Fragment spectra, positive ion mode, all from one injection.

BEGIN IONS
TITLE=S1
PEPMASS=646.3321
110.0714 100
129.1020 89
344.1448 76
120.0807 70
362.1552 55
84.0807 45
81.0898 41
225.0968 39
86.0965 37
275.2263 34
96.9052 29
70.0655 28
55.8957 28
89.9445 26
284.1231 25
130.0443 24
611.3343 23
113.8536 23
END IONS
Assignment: Formula: undetermined. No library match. The spectrum may be mixed. Retention 377 s. Collision energy 15.

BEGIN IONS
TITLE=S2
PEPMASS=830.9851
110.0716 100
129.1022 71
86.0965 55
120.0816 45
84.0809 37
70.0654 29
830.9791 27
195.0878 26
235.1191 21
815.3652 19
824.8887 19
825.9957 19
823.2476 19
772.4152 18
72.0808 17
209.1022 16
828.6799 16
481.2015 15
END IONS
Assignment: Formula: undetermined. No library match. The spectrum may be mixed. Retention 378 s. Collision energy 15.

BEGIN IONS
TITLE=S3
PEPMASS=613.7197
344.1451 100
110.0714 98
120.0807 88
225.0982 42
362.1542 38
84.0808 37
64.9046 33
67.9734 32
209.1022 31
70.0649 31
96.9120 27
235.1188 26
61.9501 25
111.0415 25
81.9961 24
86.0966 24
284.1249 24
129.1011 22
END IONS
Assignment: Formula: undetermined. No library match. The spectrum may be mixed. Retention 372 s. Collision energy 15.

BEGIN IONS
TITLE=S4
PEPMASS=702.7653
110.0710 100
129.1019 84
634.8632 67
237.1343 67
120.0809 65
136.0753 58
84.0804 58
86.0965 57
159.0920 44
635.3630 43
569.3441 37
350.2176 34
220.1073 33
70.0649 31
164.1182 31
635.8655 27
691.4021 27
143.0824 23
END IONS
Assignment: Formula: undetermined. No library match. The spectrum may be mixed. Retention 369 s. Collision energy 15.

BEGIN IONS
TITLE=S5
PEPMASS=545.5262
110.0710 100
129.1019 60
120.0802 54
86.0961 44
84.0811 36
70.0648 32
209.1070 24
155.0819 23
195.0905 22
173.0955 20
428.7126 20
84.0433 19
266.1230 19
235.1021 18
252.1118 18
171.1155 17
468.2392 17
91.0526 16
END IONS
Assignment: Formula: undetermined. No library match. The spectrum may be mixed. Retention 358 s. Collision energy 15.

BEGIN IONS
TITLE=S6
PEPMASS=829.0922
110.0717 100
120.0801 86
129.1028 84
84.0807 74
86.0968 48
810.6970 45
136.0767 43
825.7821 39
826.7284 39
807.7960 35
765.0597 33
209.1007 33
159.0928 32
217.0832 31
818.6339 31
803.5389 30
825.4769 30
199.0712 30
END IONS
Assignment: Formula: undetermined. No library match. The spectrum may be mixed. Retention 369 s. Collision energy 15.

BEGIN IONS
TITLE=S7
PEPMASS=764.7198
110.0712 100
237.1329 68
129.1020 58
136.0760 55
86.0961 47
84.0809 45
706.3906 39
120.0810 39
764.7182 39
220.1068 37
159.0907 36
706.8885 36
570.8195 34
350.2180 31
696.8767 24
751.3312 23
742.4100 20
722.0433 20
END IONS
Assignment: Formula: undetermined. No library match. The spectrum may be mixed. Retention 370 s. Collision energy 15.

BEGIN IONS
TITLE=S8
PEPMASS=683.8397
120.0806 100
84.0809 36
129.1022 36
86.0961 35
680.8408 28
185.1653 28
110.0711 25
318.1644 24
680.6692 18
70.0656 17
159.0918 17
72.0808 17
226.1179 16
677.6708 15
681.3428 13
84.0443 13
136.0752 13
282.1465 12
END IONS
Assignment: Formula: undetermined. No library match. The spectrum may be mixed. Retention 363 s. Collision energy 15.

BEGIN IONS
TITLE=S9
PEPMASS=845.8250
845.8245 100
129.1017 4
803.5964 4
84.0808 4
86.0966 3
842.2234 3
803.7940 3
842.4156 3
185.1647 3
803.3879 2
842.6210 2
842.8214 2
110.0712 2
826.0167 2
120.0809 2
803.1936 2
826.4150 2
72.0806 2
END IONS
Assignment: Formula: undetermined. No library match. The spectrum may be mixed. Retention 360 s. Collision energy 15.

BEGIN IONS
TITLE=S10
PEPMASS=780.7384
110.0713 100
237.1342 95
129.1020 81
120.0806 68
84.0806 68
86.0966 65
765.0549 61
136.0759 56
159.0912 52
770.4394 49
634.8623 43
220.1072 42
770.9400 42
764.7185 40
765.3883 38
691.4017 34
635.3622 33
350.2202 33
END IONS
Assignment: Formula: undetermined. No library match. The spectrum may be mixed. Retention 368 s. Collision energy 15.

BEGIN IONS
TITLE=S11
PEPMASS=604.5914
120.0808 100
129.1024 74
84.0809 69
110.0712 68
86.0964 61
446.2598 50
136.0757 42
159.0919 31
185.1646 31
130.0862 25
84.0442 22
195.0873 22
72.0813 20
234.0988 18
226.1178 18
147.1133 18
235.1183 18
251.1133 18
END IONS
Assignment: Formula: undetermined. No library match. The spectrum may be mixed. Retention 360 s. Collision energy 15.

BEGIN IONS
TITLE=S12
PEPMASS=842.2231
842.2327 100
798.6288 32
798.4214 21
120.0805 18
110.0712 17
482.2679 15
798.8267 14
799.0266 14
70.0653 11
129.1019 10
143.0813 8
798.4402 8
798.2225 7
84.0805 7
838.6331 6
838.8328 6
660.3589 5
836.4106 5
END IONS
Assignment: Formula: undetermined. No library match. The spectrum may be mixed. Retention 372 s. Collision energy 15.

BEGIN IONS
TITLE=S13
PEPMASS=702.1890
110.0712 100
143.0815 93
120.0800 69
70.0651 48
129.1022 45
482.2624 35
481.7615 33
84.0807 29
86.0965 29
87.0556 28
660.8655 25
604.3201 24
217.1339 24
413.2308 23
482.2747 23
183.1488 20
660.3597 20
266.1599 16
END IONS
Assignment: Formula: undetermined. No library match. The spectrum may be mixed. Retention 373 s. Collision energy 15.

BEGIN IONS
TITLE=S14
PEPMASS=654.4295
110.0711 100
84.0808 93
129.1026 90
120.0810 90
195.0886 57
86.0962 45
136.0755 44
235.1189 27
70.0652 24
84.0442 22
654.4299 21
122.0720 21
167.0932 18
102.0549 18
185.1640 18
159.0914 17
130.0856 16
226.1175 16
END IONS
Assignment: Tentative formulas, best first: C34H60N3O9+, score 0.09. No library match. The spectrum may be mixed. Retention 356 s. Collision energy 15.

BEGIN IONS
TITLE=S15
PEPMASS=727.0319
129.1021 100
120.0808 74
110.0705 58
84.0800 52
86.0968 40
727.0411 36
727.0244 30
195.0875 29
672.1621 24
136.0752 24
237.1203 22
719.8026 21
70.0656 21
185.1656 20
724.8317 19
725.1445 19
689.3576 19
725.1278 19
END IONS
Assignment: Formula: undetermined. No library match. The spectrum may be mixed. Retention 356 s. Collision energy 15.

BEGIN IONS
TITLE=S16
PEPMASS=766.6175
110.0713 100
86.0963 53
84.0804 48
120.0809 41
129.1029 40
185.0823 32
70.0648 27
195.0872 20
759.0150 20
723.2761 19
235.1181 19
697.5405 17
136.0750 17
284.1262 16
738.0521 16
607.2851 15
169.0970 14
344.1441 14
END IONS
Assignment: Formula: undetermined. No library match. The spectrum may be mixed. Retention 374 s. Collision energy 15.

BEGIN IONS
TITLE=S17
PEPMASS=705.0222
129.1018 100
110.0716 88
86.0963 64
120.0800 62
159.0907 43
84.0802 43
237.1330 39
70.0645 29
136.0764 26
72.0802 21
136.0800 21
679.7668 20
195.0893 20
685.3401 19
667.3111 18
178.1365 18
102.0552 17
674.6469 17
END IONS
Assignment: Formula: undetermined. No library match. The spectrum may be mixed. Retention 367 s. Collision energy 15.

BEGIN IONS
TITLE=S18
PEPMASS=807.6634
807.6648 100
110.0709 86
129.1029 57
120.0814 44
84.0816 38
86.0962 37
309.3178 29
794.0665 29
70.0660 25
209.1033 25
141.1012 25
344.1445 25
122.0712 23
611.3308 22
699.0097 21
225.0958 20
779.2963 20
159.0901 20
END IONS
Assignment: Formula: undetermined. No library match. The spectrum may be mixed. Retention 377 s. Collision energy 15.

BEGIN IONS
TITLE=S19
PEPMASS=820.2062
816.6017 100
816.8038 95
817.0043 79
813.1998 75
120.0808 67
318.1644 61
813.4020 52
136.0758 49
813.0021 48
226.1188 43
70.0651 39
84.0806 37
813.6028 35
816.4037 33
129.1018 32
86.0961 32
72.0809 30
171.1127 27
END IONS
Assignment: Formula: undetermined. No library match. The spectrum may be mixed. Retention 363 s. Collision energy 15.

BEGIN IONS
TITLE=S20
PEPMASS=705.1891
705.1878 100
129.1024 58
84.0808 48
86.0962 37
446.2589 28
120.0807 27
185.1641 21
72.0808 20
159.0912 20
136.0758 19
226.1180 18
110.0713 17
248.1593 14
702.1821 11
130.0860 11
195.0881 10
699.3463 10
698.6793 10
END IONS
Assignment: Formula: undetermined. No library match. The spectrum may be mixed. Retention 359 s. Collision energy 15.

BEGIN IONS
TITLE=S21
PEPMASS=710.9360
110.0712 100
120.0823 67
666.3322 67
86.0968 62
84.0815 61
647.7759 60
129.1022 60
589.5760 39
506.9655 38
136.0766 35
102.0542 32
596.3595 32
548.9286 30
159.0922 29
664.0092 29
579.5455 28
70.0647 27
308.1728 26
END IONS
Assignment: Formula: undetermined. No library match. The spectrum may be mixed. Retention 370 s. Collision energy 15.

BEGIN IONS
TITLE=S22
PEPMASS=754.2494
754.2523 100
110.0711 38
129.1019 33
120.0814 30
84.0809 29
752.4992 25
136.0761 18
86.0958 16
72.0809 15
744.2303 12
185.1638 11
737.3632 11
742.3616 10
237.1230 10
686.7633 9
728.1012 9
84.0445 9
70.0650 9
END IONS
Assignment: Formula: undetermined. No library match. The spectrum may be mixed. Retention 361 s. Collision energy 15.

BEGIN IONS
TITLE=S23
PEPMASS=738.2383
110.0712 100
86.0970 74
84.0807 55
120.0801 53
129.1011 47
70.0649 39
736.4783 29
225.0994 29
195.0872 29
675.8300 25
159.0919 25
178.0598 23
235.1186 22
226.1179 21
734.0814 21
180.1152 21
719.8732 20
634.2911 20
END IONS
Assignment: Formula: undetermined. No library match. The spectrum may be mixed. Retention 366 s. Collision energy 15.

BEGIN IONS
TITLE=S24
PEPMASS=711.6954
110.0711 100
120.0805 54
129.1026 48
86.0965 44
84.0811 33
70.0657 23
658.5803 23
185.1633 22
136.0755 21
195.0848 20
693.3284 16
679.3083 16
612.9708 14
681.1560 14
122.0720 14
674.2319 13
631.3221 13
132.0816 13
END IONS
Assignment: Formula: undetermined. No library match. The spectrum may be mixed. Retention 361 s. Collision energy 15.

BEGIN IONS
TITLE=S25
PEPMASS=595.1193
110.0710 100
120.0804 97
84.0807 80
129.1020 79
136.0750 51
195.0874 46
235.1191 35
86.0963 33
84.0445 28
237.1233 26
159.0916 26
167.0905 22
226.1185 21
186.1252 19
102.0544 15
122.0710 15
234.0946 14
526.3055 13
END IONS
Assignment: Formula: undetermined. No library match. The spectrum may be mixed. Retention 354 s. Collision energy 15.

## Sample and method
Acquired on: Waters SYNAPT G2-S
